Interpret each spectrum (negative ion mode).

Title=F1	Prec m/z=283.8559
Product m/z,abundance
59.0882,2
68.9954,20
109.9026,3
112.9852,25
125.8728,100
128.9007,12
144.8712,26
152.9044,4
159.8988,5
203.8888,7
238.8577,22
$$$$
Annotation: Likely inorganic or metal-containing ion. Estimated probability 0.80. Elutes at 1.6 min. CE 35.

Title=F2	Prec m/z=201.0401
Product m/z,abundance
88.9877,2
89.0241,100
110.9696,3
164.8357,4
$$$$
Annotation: Ranked ion formulas (unconfirmed): C8H9O6-, score 0.48. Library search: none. Elutes at 1.7 min. CE 35.

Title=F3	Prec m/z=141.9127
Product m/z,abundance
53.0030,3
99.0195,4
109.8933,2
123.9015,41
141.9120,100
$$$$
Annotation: Likely inorganic or metal-containing ion. Estimated probability 0.65. Elutes at 1.5 min. CE 35.

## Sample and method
Organism: Homo sapiens
Mass spectrometer: Thermo Orbitrap Fusion Lumos Tribrid
Method: reversed-phase negative mode
Material: pre-infusion CD19 CAR-T cells
Clinical group: leukemia
Run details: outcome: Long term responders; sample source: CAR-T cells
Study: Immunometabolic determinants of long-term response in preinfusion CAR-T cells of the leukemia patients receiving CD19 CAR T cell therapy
